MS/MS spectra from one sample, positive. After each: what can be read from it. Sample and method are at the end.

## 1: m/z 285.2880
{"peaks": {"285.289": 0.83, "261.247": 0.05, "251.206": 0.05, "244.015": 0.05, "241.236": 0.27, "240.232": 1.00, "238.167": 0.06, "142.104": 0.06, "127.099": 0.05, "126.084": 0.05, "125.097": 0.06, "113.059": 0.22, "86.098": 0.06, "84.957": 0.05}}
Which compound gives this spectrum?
Likely formula C17H36N2O ([M+H]+, ion C17H37N2O+). A better scan would help confirm this. Elutes at 4.7 min.
Annotated peaks: 86.098 C5H12N+ | 125.097 C8H13O+ | 240.232 C15H30NO+ loss of C2H7N | 285.289 C17H37N2O+ (precursor)
Chance of each structure for C17H36N2O [M+H]+: N-[2-(dimethylamino)ethyl]tridecanamide, CCCCCCCCCCCCC(=O)NCCN(C)C 0.06 | N-[3-(Dimethylamino)propyl]dodecanamide, CCCCCCCCCCCC(=O)NCCCN(C)C 0.04 | N-[3-(ethylamino)propyl]dodecanamide, CCCCCCCCCCCC(=O)NCCCNCC 0.04 | something else 0.86

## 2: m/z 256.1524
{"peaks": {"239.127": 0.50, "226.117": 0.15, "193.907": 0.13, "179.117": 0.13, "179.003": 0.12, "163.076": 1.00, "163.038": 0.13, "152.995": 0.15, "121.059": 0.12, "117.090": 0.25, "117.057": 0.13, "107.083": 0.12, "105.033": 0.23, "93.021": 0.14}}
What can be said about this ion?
Tentative composition C13H22NO4+. A better scan would help confirm this. Elutes at 4.1 min.
Annotated peaks: 105.033 C7H5O+ | 117.090 C6H13O2+ | 163.076 C10H11O2+ loss of C3H11NO2 | 239.127 C13H19O4+ loss of NH3

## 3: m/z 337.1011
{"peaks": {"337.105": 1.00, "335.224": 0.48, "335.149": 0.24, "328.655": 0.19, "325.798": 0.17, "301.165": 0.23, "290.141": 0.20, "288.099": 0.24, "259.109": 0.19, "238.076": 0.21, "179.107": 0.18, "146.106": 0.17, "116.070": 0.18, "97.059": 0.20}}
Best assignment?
Fragments with one fitting formula: 116.070 C5H10NO2+. Formula: undetermined. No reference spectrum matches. Elutes at 4.8 min.

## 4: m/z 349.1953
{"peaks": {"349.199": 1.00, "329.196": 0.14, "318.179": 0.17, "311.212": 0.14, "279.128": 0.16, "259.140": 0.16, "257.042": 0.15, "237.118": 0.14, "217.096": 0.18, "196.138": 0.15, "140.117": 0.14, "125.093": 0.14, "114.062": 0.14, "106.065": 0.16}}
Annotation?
Tentative composition C18H30NaO5+. This ion alone may not settle the call. Much of the strong signal is not assigned to this ion. Elutes at 4.1 min.

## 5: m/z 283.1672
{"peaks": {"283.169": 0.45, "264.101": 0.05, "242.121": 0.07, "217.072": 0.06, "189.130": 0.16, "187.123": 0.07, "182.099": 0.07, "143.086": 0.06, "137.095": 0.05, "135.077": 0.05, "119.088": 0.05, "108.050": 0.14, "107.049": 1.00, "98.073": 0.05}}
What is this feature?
Likely formula C19H22O2 ([M+H]+, ion C19H23O2+). A better scan would help confirm this. Elutes at 4.3 min.
Annotated peaks: 107.049 C7H7O+ | 137.095 C9H13O+ | 143.086 C11H11+ | 189.130 C13H17O+ loss of C6H6O | 283.169 C19H23O2+ (precursor)

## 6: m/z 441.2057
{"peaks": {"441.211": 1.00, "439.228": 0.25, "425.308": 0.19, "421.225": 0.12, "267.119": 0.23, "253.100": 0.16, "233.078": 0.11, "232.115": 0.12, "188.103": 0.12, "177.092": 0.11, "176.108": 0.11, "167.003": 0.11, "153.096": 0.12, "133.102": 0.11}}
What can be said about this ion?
Tentative composition C20H34NaO9+. This ion alone may not settle the call. Elutes at 4.1 min.

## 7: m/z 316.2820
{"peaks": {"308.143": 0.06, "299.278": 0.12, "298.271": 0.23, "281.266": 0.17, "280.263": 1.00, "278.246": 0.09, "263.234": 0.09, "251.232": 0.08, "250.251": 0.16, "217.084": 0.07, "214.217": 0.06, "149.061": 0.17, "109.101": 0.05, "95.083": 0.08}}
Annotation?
Tentative composition C18H38NO3+. Elutes at 4.8 min.
Annotated peaks: 109.101 C8H13+ | 214.217 C13H28NO+ | 250.251 C17H32N+ loss of CH6O3 | 263.234 C18H31O+ loss of 2 H2O + NH3 | 280.263 C18H34NO+ loss of 2 H2O | 298.271 C18H36NO2+ loss of H2O

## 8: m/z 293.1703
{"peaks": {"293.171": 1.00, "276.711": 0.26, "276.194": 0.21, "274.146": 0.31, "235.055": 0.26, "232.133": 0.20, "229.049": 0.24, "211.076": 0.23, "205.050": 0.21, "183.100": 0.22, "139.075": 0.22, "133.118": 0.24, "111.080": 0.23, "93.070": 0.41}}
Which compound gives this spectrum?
Formula: undetermined. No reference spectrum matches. Elutes at 4.5 min.

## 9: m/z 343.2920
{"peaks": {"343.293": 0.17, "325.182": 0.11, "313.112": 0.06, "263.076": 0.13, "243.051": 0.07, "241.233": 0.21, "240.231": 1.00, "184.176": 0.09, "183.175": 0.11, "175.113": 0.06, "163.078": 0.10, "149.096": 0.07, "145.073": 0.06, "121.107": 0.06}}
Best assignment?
Ion formula C19H39N2O3+; adduct and structure open. Likely class: Carboxylic acids and derivatives. A better scan would help confirm this. Elutes at 4.7 min.
Annotated peaks: 149.096 C10H13O+ | 175.113 C12H15O+ | 183.175 C12H23O+ | 240.231 C15H30NO+ | 343.293 C19H39N2O3+ (precursor)

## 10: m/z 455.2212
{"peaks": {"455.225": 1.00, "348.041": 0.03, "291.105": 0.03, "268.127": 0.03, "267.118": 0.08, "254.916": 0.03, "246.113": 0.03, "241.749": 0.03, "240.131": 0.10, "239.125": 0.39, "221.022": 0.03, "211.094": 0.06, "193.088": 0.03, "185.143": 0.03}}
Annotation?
Tentative composition C21H36NaO9+. Elutes at 4.3 min.
Annotated peaks: 193.088 C11H13O3+ | 267.118 C12H20NaO5+ | 455.225 C21H36NaO9+ (precursor)

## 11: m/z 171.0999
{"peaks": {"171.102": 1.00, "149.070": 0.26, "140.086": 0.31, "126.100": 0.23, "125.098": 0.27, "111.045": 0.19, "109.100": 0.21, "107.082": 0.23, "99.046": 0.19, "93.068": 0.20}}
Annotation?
Ion formula C9H15O3+; adduct and structure open. A better scan would help confirm this. Elutes at 4.1 min.

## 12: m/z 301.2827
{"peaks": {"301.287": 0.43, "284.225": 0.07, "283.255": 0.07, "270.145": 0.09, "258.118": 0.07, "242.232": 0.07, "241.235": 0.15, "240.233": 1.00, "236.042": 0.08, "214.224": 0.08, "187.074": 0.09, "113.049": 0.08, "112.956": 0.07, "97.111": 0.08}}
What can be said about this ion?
Likely formula C17H36N2O2 ([M+H]+, ion C17H37N2O2+). A better scan would help confirm this. Elutes at 4.7 min.
Annotated peaks: 240.233 C15H30NO+ loss of C2H7NO | 301.287 C17H37N2O2+ (precursor)
Chance of each structure for C17H36N2O2 [M+H]+: lauramidopropyl dimethylamine oxide, CCCCCCCCCCCC(=O)NCCC[N+](C)(C)[O-] 0.45 | something else 0.55

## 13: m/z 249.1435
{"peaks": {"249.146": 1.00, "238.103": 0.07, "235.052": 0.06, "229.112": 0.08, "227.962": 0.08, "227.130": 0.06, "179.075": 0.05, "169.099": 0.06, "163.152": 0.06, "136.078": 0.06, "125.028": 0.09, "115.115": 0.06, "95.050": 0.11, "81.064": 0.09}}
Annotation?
Tentative composition C13H22NaO3+. This ion alone may not settle the call. Elutes at 4.4 min.

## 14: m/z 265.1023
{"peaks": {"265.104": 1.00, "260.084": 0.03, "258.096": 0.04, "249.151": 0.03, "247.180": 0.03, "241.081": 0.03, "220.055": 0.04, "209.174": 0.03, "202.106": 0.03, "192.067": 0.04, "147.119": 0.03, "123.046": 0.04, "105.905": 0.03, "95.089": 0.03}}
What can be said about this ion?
Tentative composition C12H18NaO5+. This ion alone may not settle the call. Elutes at 4.5 min.

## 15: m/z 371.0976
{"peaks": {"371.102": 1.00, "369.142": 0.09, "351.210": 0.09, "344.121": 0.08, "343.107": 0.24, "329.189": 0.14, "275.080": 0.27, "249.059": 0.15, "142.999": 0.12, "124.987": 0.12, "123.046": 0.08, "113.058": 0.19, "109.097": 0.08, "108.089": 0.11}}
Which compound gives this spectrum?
Candidate ion formulas, none certain: C13H21N2NaO7P+, score 0.09. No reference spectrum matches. Elutes at 4.6 min.

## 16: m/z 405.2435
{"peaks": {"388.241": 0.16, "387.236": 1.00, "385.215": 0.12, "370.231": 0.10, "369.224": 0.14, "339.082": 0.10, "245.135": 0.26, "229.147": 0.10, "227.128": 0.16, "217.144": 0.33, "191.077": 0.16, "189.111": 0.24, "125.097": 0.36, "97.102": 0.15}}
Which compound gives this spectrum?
Tentative composition C24H34FO4+. Elutes at 4.2 min.
Annotated peaks: 97.102 C7H13+ | 125.097 C8H13O+ | 189.111 C9H17O4+ | 217.144 C11H21O4+ | 227.128 C12H19O4+ | 245.135 C16H18FO+ | 369.224 C24H30FO2+ loss of 2 H2O | 387.236 C24H32FO3+ loss of H2O
Chance of each structure for C24H33FO4 [M+H]+: Cc1cc(C2=C(C=CC(O)CC(O)CC(=O)O)C(C)(C)CC(C)(C)C2)ccc1F 0.21 | something else 0.79

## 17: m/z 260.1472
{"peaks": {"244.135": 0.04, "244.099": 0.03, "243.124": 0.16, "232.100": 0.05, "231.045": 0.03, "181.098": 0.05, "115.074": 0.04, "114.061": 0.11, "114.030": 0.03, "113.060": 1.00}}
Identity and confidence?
Tentative composition C12H22NO5+. A better scan would help confirm this. Elutes at 4.5 min.
Annotated peaks: 113.060 C6H9O2+ | 115.074 C6H11O2+ | 243.124 C12H19O5+ loss of NH3

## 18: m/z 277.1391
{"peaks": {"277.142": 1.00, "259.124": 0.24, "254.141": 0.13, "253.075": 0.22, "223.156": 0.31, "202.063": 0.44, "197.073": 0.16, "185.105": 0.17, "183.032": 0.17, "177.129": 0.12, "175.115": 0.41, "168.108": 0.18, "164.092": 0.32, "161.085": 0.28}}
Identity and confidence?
Tentative composition C14H22NaO4+. This ion alone may not settle the call. Much of the strong signal is not assigned to this ion. Elutes at 4.5 min.

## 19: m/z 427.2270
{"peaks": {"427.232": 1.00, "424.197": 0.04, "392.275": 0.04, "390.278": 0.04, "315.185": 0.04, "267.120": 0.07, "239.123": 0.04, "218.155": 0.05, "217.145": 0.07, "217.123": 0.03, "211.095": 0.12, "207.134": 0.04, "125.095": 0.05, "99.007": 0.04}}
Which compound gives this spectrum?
Ion formula C20H36NaO8+; adduct and structure open. This ion alone may not settle the call. Elutes at 4.1 min.

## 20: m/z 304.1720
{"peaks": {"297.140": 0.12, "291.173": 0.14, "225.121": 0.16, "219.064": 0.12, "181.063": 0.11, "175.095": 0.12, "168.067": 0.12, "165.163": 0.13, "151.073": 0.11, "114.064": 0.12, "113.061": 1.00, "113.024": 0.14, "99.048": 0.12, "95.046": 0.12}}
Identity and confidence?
Tentative composition C14H26NO6+. A better scan would help confirm this. Elutes at 4.7 min.
Annotated peaks: 113.024 C5H5O3+ | 113.061 C6H9O2+ | 165.163 C12H21+ | 175.095 C8H15O4+
Chance of each structure for C14H22O6 [M+NH4]+: C=C(C)C(=O)OCCOCCOCCOC(=O)C(=C)C 0.31 | CC=CC(=O)OCCOCCOCCOC(=O)C=CC 0.03 | something else 0.66

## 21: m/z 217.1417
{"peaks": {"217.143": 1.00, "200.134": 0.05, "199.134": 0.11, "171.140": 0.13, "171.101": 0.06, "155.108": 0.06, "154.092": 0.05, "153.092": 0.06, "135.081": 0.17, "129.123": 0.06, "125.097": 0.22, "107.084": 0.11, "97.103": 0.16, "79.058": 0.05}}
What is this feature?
Tentative composition C11H21O4+. Elutes at 4.3 min.
Annotated peaks: 97.103 C7H13+ | 107.084 C8H11+ | 125.097 C8H13O+ loss of C3H8O3 | 135.081 C9H11O+ loss of C2H10O3 | 153.092 C9H13O2+ loss of C2H8O2 | 155.108 C9H15O2+ loss of C2H6O2 | 171.101 C9H15O3+ loss of C2H6O | 199.134 C11H19O3+ loss of H2O | 217.143 C11H21O4+ (precursor)

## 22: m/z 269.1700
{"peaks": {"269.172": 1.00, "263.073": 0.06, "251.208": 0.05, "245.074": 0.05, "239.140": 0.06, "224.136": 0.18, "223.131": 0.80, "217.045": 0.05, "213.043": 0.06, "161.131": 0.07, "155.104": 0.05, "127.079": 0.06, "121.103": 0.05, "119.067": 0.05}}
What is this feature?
Fragments with one fitting formula: 121.103 C9H13+. Formula: undetermined. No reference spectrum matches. Elutes at 4.7 min.

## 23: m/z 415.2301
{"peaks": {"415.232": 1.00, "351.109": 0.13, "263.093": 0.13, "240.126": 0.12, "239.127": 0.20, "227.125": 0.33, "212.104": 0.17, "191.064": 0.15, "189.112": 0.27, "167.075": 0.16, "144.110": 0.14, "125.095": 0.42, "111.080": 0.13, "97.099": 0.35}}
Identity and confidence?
Tentative composition C21H35O8+. A better scan would help confirm this. Much of the strong signal is not assigned to this ion. Elutes at 4.3 min.

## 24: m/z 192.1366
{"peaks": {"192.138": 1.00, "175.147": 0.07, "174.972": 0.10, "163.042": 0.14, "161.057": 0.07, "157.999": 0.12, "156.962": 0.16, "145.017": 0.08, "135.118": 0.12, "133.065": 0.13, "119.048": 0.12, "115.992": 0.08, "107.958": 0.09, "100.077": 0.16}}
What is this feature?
Ion formula C12H18NO+; adduct and structure open. A better scan would help confirm this. Elutes at 4.2 min.

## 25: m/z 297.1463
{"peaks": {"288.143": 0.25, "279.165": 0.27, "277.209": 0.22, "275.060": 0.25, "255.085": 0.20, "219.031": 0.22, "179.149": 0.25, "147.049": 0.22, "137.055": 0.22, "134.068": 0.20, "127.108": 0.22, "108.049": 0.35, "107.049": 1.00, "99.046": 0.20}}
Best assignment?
Ion formula C19H21O3+; adduct and structure open. A better scan would help confirm this. Much of the strong signal is not assigned to this ion. Elutes at 4.4 min.

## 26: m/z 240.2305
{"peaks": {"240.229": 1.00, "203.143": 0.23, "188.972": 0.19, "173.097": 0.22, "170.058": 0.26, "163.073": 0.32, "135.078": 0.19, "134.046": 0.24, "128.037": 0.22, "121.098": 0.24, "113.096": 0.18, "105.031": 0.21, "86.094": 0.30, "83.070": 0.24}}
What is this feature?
Tentative composition C15H30NO+. A better scan would help confirm this. Much of the strong signal is not assigned to this ion. Elutes at 4.7 min.

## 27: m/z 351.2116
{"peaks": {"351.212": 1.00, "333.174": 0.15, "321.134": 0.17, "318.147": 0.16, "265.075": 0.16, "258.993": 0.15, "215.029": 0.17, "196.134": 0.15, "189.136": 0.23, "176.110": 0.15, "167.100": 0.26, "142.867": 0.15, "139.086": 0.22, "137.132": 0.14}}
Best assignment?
Tentative composition C18H32NaO5+. This ion alone may not settle the call. Much of the strong signal is not assigned to this ion. Elutes at 4.4 min.

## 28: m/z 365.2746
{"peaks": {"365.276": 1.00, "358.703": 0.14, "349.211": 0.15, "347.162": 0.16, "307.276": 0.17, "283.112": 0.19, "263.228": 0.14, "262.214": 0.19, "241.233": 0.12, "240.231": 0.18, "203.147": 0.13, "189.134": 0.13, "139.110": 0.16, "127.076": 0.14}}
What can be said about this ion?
Tentative composition C19H38N2NaO3+. Elutes at 4.6 min.

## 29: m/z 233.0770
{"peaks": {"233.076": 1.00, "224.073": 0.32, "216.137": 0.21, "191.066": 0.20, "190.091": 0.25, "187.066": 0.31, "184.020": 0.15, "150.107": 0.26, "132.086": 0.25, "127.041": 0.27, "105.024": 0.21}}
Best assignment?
Tentative composition C11H14NaO4+. This ion alone may not settle the call. Elutes at 4.7 min.

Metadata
Sample origin: Homo sapiens
Mass spectrometer: maXis
Study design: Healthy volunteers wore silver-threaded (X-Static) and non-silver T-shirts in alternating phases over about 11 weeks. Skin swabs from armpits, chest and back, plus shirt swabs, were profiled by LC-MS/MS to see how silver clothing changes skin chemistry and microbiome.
Clinical group: healthy
Time: Week 4
Method: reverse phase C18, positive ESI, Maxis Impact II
Material: skin swab, lower back
Title: Lululemon clothes study
Accession: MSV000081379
